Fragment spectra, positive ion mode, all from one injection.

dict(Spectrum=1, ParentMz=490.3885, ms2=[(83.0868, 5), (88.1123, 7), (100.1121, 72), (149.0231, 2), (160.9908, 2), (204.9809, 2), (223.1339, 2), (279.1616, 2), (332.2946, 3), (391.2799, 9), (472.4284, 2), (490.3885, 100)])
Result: Likely formula C30H51NO4 ([M+H]+, ion C30H52NO4+). It comes off at 3.8 min.
Peak assignments: m/z 88.1123 C5H14N+; m/z 100.1121 C6H14N+; m/z 332.2946 C22H38NO+ loss of C8H14O3; m/z 490.3885 C30H52NO4+ precursor

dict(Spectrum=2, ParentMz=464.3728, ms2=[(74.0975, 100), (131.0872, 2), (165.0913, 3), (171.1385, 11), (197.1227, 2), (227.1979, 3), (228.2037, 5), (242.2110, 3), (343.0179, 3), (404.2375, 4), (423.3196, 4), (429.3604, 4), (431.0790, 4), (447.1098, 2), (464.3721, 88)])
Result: Best ion formula, uncertain: C28H50NO4+. This scan alone may not settle the call. It comes off at 3.9 min.

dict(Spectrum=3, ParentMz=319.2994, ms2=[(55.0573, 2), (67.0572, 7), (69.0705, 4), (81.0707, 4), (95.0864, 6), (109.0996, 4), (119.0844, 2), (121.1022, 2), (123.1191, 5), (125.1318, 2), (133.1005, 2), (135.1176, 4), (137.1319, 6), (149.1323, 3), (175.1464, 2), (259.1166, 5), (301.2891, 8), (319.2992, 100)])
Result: Best ion formula, uncertain: C22H39O+. It comes off at 3.9 min.
Peak assignments: m/z 69.0705 C5H9+; m/z 81.0707 C6H9+; m/z 95.0864 C7H11+; m/z 119.0844 C9H11+; m/z 125.1318 C9H17+ loss of C13H22O; m/z 133.1005 C10H13+ loss of C12H26O; m/z 135.1176 C10H15+ loss of C12H24O; m/z 137.1319 C10H17+ loss of C12H22O; m/z 149.1323 C11H17+ loss of C11H22O; m/z 301.2891 C22H37+ loss of H2O; m/z 319.2992 C22H39O+ precursor

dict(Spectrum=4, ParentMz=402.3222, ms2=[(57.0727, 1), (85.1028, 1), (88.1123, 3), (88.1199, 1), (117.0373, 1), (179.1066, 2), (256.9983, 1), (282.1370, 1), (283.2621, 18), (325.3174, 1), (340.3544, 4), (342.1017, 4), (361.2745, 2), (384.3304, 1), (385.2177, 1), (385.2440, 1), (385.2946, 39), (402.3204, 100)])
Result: Best ion formula, uncertain: C22H44NO5+. It comes off at 3.9 min.
Peak assignments: m/z 88.1123 C5H14N+; m/z 179.1066 C11H15O2+; m/z 283.2621 C18H35O2+ loss of C4H9NO3; m/z 385.2946 C22H41O5+ loss of NH3; m/z 402.3204 C22H44NO5+ precursor

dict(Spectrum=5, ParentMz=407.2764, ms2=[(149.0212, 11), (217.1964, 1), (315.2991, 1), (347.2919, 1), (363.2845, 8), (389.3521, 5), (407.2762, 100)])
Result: Best ion formula, uncertain: C22H40NaO5+. This scan alone may not settle the call. It comes off at 3.9 min.
Peak assignments: m/z 149.0212 C6H6NaO3+; m/z 217.1964 C16H25+ loss of C6H15NaO5; m/z 363.2845 C21H40NaO3+ loss of CO2; m/z 407.2762 C22H40NaO5+ precursor

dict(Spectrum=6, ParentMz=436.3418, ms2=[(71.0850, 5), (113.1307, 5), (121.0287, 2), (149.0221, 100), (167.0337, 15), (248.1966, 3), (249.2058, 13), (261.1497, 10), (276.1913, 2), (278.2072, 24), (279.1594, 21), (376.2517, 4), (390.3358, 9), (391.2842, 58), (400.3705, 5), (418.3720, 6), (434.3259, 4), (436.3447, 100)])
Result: Best ion formula, uncertain: C26H46NO4+. It comes off at 4.0 min.
Peak assignments: m/z 71.0850 C5H11+; m/z 149.0221 C8H5O3+; m/z 167.0337 C8H7O4+; m/z 249.2058 C13H29O4+ loss of C13H17N; m/z 279.1594 C16H23O4+ loss of C10H23N; m/z 390.3358 C25H44NO2+ loss of CH2O2; m/z 391.2842 C24H39O4+ loss of C2H7N; m/z 436.3447 C26H46NO4+ precursor

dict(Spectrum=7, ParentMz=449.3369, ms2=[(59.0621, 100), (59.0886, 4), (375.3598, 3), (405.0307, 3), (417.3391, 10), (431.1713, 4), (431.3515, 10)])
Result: Best ion formula, uncertain: C26H45N2O4+. This scan alone may not settle the call. It comes off at 4.0 min.

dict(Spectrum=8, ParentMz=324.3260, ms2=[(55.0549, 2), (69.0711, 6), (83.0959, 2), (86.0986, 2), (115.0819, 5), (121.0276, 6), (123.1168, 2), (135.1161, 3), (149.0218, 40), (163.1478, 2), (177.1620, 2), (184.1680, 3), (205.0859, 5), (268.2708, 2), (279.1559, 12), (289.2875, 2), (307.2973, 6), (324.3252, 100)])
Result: Best ion formula, uncertain: C21H42NO+. It comes off at 4.1 min.

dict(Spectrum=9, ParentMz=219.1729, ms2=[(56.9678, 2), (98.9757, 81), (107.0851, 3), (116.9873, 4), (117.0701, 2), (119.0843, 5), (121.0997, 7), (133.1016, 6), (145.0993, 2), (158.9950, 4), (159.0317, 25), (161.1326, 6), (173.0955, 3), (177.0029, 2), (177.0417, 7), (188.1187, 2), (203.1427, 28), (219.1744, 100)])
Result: Low-mass fragments fit 161.1326 C12H17+, 133.1016 C10H13+. It comes off at 4.1 min.

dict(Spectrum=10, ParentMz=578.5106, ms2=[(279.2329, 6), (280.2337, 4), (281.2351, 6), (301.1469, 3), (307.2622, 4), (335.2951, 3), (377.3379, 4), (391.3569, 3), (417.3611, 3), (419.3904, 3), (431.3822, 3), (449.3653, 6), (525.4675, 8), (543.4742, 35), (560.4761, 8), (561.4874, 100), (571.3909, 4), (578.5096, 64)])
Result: Likely formula C36H64O4 ([M+NH4]+, ion C36H68NO4+). It comes off at 4.2 min.
Peak assignments: m/z 279.2329 C18H31O2+; m/z 525.4675 C36H61O2+ loss of 2 H2O + NH3; m/z 543.4742 C36H63O3+ loss of H2O + NH3; m/z 561.4874 C36H65O4+ loss of NH3; m/z 578.5096 C36H68NO4+ precursor
Possible structures for C36H64O4 [M+NH4]+ (probability): CCCCCCC1C=CC(CCCCCCCC(=O)O)C(C=CCCCCCCCC(=O)O)C1CCCCCC 0.30; CCCCCC=CCC1C(CCCCCC)C=CC(CCCCCCCC(=O)O)C1CCCCCCCC(=O)O 0.13; CCCCCC1C=CC(CCCCCCCCC(=O)O)C(C=CCCCCCCCCC(=O)O)C1CCCCC 0.09; other 0.48

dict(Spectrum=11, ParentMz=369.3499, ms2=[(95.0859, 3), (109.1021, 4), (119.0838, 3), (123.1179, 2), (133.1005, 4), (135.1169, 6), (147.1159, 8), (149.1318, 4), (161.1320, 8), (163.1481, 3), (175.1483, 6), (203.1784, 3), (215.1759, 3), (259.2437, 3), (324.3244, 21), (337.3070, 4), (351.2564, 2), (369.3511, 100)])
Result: Ion formula C27H45+; adduct and structure open. It comes off at 4.2 min.
Peak assignments: m/z 95.0859 C7H11+; m/z 109.1021 C8H13+; m/z 133.1005 C10H13+; m/z 135.1169 C10H15+; m/z 147.1159 C11H15+; m/z 149.1318 C11H17+; m/z 161.1320 C12H17+; m/z 163.1481 C12H19+; m/z 175.1483 C13H19+ loss of C14H26; m/z 203.1784 C15H23+ loss of C12H22; m/z 369.3511 C27H45+ precursor

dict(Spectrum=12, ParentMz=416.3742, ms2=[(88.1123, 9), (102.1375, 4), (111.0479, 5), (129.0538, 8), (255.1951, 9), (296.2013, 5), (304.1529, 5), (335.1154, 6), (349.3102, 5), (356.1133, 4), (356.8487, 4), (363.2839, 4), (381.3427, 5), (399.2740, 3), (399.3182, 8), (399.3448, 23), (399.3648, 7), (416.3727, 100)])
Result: Best ion formula, uncertain: C24H50NO4+. It comes off at 4.2 min.

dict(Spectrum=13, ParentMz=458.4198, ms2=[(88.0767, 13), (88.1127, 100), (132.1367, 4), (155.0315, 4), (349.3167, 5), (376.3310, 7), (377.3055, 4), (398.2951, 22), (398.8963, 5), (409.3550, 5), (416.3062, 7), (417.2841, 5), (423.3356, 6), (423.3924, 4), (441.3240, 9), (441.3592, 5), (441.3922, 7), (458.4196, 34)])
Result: Tentative formulas, best first: C27H56NO4+ 0.49. Low-mass fragments fit 88.1127 C5H14N+. It comes off at 4.2 min.

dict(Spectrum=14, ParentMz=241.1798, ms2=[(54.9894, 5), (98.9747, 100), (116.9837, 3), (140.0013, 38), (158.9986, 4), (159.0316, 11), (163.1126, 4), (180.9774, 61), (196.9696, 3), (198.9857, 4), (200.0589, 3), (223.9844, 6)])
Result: Ion formula C14H25O3+; adduct and structure open. Another ion of the same compound would help confirm this. Some main peaks are unassigned, so the spectrum may be mixed. It comes off at 4.2 min.

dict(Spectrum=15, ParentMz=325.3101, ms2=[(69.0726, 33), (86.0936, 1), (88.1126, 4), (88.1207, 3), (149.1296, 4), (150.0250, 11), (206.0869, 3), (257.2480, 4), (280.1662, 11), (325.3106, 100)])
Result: Ion formula C21H41O2+; adduct and structure open. This scan alone may not settle the call. It comes off at 4.2 min.

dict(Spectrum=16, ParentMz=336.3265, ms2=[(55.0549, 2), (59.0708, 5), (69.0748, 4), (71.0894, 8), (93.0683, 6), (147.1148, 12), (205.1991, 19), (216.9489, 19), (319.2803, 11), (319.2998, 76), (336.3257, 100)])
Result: Tentative formulas, best first: C22H42NO+ 0.65. Top candidate: [M+H]+ of C22H41NO. Losses from the precursor: NH3 to 319.2998. It comes off at 4.2 min.

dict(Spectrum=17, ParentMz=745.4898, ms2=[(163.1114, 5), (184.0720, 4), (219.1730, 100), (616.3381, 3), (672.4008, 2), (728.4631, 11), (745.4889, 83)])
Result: Tentatively CC(C)(C)c1cc(Cn2c(=O)n(Cc3cc(C(C)(C)C)c(O)c(C(C)(C)C)c3)c(=O)n(Cc3cc(C(C)(C)C)c(O)c(C(C)(C)C)c3)c2=O)ccc1O (C44H61N3O6, [M+NH4]+). It comes off at 4.3 min.
Peak assignments: m/z 163.1114 C11H15O+; m/z 728.4631 C44H62N3O6+ loss of NH3; m/z 745.4889 C44H65N4O6+ precursor
Possible structures for C44H61N3O6 [M+NH4]+ (probability): CC(C)(C)c1cc(Cn2c(=O)n(Cc3cc(C(C)(C)C)c(O)c(C(C)(C)C)c3)c(=O)n(Cc3cc(C(C)(C)C)c(O)c(C(C)(C)C)c3)c2=O)ccc1O 0.67; other 0.33

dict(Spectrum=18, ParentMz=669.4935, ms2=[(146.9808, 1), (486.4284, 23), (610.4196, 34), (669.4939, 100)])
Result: Tentatively the lipid SM 30:1;O2 (C35H71N2O6P, [M+Na]+). It comes off at 4.4 min.
Peak assignments: m/z 610.4196 C32H62NNaO6P+ loss of C3H9N; m/z 669.4939 C35H71N2NaO6P+ precursor

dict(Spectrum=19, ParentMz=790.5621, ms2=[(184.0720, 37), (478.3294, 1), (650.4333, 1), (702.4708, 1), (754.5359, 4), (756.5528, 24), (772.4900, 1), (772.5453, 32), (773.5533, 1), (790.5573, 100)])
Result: Best ion formula, uncertain: C42H81NO10P+. It comes off at 4.5 min.
Peak assignments: m/z 184.0720 C5H15NO4P+; m/z 754.5359 C42H77NO8P+ loss of 2 H2O; m/z 772.5453 C42H79NO9P+ loss of H2O; m/z 790.5573 C42H81NO10P+ precursor

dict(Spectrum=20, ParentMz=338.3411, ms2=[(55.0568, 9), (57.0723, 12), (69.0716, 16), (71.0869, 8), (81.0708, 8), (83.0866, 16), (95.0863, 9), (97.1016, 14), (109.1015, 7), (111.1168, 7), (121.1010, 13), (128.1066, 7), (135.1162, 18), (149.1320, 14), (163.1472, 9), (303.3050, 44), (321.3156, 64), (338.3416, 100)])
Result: Tentatively the lipid FA 22:1 amide (C22H43NO, [M+H]+). It comes off at 4.5 min.
Peak assignments: m/z 81.0708 C6H9+; m/z 95.0863 C7H11+; m/z 97.1016 C7H13+; m/z 109.1015 C8H13+; m/z 111.1168 C8H15+; m/z 121.1010 C9H13+; m/z 128.1066 C7H14NO+; m/z 135.1162 C10H15+; m/z 149.1320 C11H17+ loss of C11H27NO; m/z 163.1472 C12H19+ loss of C10H25NO; m/z 303.3050 C22H39+ loss of H2O + NH3; m/z 321.3156 C22H41O+ loss of NH3; m/z 338.3416 C22H44NO+ precursor

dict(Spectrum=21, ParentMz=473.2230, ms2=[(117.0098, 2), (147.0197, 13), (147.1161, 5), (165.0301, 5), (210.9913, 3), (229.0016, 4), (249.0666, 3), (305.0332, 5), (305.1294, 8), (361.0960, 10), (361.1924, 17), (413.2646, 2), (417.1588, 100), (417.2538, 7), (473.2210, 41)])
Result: Losses from the precursor: C4H8 to 417.1588. Low-mass fragments fit 147.1161 C11H15+. It comes off at 4.6 min.

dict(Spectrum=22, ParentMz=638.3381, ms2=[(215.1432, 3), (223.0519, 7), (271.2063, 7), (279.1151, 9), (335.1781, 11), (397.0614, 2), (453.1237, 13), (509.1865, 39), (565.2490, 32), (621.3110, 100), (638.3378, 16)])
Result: Best ion formula, uncertain: C33H54NO7P2+. It comes off at 4.7 min.
Peak assignments: m/z 223.0519 C11H12O3P+; m/z 271.2063 C19H27O+; m/z 453.1237 C21H27O7P2+ loss of C12H27N; m/z 509.1865 C25H35O7P2+ loss of C8H19N; m/z 565.2490 C29H43O7P2+ loss of C4H11N; m/z 621.3110 C33H51O7P2+ loss of NH3; m/z 638.3378 C33H54NO7P2+ precursor
Possible structures for C33H50O7P2 [M+NH4]+ (probability): CC(C)(C)c1ccc(OP2OCC3(CO2)COP(=O)(Oc2ccc(C(C)(C)C)cc2C(C)(C)C)OC3)c(C(C)(C)C)c1 0.39; other 0.61

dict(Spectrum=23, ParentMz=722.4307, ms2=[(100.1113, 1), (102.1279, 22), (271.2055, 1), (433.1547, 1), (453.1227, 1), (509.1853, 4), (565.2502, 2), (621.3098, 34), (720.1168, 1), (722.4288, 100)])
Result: Tentative formulas, best first: C35H64NO14+ 0.14. Low-mass fragments fit 102.1279 C6H16N+. It comes off at 4.7 min.

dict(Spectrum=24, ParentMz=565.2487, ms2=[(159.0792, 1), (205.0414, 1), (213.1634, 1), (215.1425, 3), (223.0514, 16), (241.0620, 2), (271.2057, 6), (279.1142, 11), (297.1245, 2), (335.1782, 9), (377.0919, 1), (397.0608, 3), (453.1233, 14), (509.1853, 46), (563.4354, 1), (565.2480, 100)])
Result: Best ion formula, uncertain: C29H43O7P2+. It comes off at 4.7 min.
Peak assignments: m/z 215.1425 C15H19O+; m/z 223.0514 C11H12O3P+; m/z 241.0620 C11H14O4P+; m/z 271.2057 C19H27O+; m/z 279.1142 C15H20O3P+; m/z 397.0608 C17H19O7P2+ loss of C12H24; m/z 453.1233 C21H27O7P2+ loss of C8H16; m/z 509.1853 C25H35O7P2+ loss of C4H8; m/z 565.2480 C29H43O7P2+ precursor

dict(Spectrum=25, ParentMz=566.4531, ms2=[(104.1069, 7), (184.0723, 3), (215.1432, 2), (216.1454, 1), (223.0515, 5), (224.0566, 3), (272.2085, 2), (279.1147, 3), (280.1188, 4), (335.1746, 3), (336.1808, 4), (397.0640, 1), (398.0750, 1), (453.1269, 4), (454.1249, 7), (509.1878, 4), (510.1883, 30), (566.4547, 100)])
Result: Best ion formula, uncertain: C30H65NO6P+. It comes off at 4.8 min.

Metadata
Species: Homo sapiens
Preparation in this study: Serum lipid extraction.
Sample: clinical group: benign multiple sclerosis; method: LC-QTOF positive mode; material: serum
Dataset: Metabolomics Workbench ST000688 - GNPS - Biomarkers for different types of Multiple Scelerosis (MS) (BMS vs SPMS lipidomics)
